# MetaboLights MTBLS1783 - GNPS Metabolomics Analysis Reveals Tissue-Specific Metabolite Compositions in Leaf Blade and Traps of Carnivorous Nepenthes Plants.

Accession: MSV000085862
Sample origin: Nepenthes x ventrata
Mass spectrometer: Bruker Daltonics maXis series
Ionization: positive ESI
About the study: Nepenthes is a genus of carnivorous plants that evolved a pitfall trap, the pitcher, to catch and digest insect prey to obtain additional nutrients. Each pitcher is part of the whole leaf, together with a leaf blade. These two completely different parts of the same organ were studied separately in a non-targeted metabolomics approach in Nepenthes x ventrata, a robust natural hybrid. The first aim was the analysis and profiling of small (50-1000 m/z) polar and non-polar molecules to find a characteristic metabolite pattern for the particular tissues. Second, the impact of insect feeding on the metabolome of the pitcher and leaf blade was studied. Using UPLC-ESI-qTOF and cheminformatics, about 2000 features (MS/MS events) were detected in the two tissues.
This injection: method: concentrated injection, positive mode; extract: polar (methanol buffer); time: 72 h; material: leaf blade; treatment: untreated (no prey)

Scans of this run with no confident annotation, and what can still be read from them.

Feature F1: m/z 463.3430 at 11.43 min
peak_list = {151.075: (100, "C9H11O2+"), 307.263: (22, "C20H35O2+"), 205.122: (19, "C13H17O2+"), 191.105: (15, "C12H15O2+"), 451.039: 11, 253.218: 10, 344.063: 10, 109.101: (9, "C8H13+"), 189.093: 9, 123.118: 8, 307.188: (8, "C18H27O4+"), 151.826: 8, 177.095: 7, 152.078: 7}
-> Ion formula probably C28H47O5+. Another ion of the same compound would help confirm this.

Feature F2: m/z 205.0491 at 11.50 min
peak_list = {121.028: (100, "C7H5O2+ loss of C4H4O2"), 83.012: (46, "C4H3O2+"), 205.048: (37, "C11H9O4+ (precursor)"), 177.055: (30, "C10H9O3+ loss of CO"), 65.039: (19, "C5H5+"), 75.021: 13, 149.022: 11, 174.033: 9, 103.053: (8, "C8H7+"), 176.077: 8, 122.034: 7, 129.046: 7, 84.016: 6, 145.063: 6}
-> Likely formula C11H8O4 ([M+H]+, ion C11H9O4+). A better scan would help confirm this.
Candidates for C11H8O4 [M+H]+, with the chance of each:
  CC(=O)c1c(O)c2ccccc2oc1=O, p=0.19
  3-(furan-2-yl)-1-(3-hydroxyfuran-2-yl)prop-2-en-1-one, O=C(C=Cc1ccco1)c1occc1O, p=0.09
  4,7-dihydroxy-3-methylnaphthalene-1,2-dione, CC1=C(O)c2ccc(O)cc2C(=O)C1=O, p=0.09
  other, p=0.63

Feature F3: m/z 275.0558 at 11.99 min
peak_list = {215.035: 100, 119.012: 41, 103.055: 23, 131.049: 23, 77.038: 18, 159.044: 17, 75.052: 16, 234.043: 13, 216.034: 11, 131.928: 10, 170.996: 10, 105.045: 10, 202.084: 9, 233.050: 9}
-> Ion formula probably C14H11O6+. A better scan would help confirm this.

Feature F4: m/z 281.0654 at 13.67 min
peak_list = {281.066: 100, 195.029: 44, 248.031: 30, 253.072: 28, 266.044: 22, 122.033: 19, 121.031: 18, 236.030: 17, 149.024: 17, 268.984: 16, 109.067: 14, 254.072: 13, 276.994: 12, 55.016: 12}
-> Composition C13H13O7+; not identified further. A better scan would help confirm this.

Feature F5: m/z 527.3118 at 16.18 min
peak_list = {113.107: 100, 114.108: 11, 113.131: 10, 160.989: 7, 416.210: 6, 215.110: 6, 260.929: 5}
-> By mass alone: 113.131 C8H17+, 113.107 C6H13N2+. No confident formula. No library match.

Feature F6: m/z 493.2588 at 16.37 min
peak_list = {135.080: (100, "C9H11O+"), 493.257: (14, "C30H37O6+ (precursor)"), 139.072: 11, 210.121: 11, 88.122: 10, 209.120: 9, 463.189: 9, 80.048: 9, 95.048: (9, "C6H7O+"), 174.099: 9, 95.085: (9, "C7H11+"), 107.046: 8, 455.691: 7, 431.975: 7}
-> Likely formula C30H36O6 ([M+H]+, ion C30H37O6+). Likely class: Benzene and substituted derivatives. A better scan would help confirm this.
Candidates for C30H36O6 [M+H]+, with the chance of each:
  C=C(C)c1ccc(OCC(O)COc2ccc(C(C)(C)c3ccc(OCC(O)CO)cc3)cc2)cc1 (in silico), p=0.15
  other, p=0.85

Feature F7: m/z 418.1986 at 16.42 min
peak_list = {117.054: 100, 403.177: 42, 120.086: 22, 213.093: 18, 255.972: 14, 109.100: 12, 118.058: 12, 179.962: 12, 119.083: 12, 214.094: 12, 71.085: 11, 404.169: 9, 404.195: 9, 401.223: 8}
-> By mass alone: 117.054 C5H9O3+, 71.085 C5H11+. No confident formula. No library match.

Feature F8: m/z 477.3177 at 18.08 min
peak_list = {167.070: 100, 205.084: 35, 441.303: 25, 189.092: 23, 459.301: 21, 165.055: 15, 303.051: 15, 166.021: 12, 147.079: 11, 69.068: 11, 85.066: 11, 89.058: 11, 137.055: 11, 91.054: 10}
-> Ion formula probably C28H45O6+. A better scan would help confirm this.

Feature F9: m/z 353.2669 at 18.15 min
peak_list = {81.070: (100, "C6H9+"), 261.222: (70, "C18H29O+ loss of C3H8O3"), 55.054: (58, "C4H7+"), 105.069: (41, "C8H9+"), 149.131: (37, "C11H17+"), 123.117: (31, "C9H15+"), 147.116: (24, "C11H15+"), 107.084: (24, "C8H11+"), 243.213: 24, 95.085: (23, "C7H11+"), 163.149: 23, 67.056: 22, 113.095: (21, "C7H13O+"), 119.083: 18}
-> Likely formula C21H36O4 ([M+H]+, ion C21H37O4+).

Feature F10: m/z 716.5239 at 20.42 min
peak_list = {575.500: (100, "C37H67O4+"), 576.505: 57, 184.072: (35, "C5H15NO4P+"), 83.086: (29, "C6H11+"), 111.116: (23, "C8H15+"), 577.507: 22, 121.103: 19, 82.074: 18, 716.525: (15, "C39H75NO8P+ (precursor)"), 96.088: 13, 247.244: 13, 81.070: (12, "C6H9+"), 167.144: 12, 167.081: 12}
-> Ion formula probably C39H75NO8P+. Likely class: Glycerophospholipids.

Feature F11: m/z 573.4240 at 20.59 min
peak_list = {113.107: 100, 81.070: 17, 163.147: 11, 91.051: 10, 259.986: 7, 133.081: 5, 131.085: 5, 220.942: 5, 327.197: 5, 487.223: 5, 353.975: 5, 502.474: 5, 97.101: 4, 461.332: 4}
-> By mass alone: 113.107 C6H13N2+, 81.070 C6H9+. No confident formula. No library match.

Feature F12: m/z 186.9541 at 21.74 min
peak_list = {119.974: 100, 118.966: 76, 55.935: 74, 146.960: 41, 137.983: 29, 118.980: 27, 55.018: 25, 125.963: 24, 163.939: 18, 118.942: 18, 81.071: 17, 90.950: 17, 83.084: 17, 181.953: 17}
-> Likely inorganic or metal-containing ion.

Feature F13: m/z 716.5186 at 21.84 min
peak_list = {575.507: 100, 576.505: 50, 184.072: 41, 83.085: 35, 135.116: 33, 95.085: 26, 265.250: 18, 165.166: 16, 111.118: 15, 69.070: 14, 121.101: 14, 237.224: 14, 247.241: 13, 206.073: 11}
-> Composition C39H75NO8P+; not identified further.

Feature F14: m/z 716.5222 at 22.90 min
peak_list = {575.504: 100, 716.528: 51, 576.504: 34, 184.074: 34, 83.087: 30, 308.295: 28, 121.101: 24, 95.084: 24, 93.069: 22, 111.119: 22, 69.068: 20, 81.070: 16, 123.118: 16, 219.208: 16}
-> Losses from the precursor: C2H8NO4P to 575.504. By mass alone: 121.101 C9H13+, 81.070 C6H9+. Candidate ion formulas, none certain: C39H75NO8P+ (58% of fragment height). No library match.

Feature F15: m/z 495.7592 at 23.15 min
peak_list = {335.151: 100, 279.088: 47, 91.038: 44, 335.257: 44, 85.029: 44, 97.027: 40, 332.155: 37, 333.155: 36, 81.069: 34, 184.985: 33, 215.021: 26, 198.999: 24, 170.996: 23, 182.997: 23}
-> By mass alone: 91.038 C3H7O3+, 85.029 C4H5O2+, 81.069 C6H9+. No confident formula. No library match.

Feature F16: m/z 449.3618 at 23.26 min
peak_list = {151.075: (100, "C9H11O2+"), 97.102: 20, 123.080: (18, "C8H11O+"), 164.083: (15, "C10H12O2+•"), 152.080: 12, 123.049: 11, 449.355: 11, 109.101: (10, "C8H13+"), 159.117: (10, "C12H15+"), 167.071: 8, 175.123: 8, 147.080: (8, "C10H11O+"), 67.055: (7, "C5H7+"), 95.088: 7}
-> Ion formula probably C28H49O4+.

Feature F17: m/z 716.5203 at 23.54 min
peak_list = {575.506: 100, 576.503: 61, 184.073: (47, "C5H15NO4P+"), 716.523: (40, "C39H75NO8P+ (precursor)"), 81.070: (36, "C6H9+"), 237.221: (31, "C16H29O+"), 123.118: 25, 83.097: 21, 135.117: (21, "C10H15+"), 97.100: (20, "C7H13+"), 83.085: (18, "C6H11+"), 185.081: (16, "C9H13O4+"), 109.098: 15, 111.116: (15, "C8H15+")}
-> Composition C39H75NO8P+; not identified further. Likely class: Glycerophospholipids.

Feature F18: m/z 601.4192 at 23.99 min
peak_list = {221.153: (100, "C14H21O2+"), 520.356: (69, "C34H48O4+•"), 133.100: (52, "C10H13+"), 157.101: (48, "C12H13+"), 81.070: (45, "C6H9+"), 601.426: 45, 121.100: (44, "C9H13+"), 352.239: (40, "C24H32O2+•"), 303.191: (39, "C14H27N2O5+"), 185.131: 38, 93.069: (36, "C7H9+"), 207.137: (34, "C13H19O2+"), 233.153: (32, "C15H21O2+"), 167.108: 32}
-> Ion formula probably C35H57N2O6+.

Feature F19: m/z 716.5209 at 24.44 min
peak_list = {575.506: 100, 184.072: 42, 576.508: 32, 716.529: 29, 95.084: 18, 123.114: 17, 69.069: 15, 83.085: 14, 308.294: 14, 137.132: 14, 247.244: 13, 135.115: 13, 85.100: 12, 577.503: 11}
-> Composition C39H75NO8P+; not identified further.

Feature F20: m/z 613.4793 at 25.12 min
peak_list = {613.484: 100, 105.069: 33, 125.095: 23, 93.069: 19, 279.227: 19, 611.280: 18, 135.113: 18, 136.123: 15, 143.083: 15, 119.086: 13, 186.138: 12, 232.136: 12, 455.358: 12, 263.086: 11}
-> Composition C39H65O5+; not identified further. A better scan would help confirm this.

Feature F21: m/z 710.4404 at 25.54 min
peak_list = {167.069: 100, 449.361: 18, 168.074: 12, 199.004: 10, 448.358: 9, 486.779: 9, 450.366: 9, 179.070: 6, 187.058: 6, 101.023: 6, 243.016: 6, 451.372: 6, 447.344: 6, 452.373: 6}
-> By mass alone: 101.023 C4H5O3+. No confident formula. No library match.

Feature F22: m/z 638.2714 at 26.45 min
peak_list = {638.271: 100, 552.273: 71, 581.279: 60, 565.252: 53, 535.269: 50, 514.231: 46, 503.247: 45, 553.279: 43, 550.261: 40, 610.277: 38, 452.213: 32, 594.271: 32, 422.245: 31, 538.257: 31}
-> Losses from the precursor: CO to 610.277, C3H2O3 to 552.273. No confident formula. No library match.

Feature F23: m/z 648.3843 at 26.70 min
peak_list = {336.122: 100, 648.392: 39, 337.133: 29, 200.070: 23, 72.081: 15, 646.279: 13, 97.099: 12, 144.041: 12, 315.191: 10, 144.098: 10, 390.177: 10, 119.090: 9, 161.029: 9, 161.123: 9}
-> By mass alone: 72.081 C4H10N+. No confident formula. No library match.

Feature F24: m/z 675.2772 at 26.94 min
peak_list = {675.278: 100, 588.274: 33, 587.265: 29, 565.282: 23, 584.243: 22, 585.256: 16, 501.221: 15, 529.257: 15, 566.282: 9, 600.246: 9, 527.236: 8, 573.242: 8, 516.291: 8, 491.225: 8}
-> Losses from the precursor: C2H5NO2 to 600.246. No confident formula. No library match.

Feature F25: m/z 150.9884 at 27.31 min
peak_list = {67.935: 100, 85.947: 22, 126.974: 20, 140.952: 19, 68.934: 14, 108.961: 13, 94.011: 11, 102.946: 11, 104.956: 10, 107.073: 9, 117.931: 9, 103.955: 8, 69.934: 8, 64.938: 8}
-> Likely inorganic or metal-containing ion.

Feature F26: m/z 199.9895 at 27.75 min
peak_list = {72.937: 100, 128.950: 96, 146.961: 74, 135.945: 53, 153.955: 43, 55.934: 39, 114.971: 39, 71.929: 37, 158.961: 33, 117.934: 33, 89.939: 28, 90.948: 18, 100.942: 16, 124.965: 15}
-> Likely inorganic or metal-containing ion.
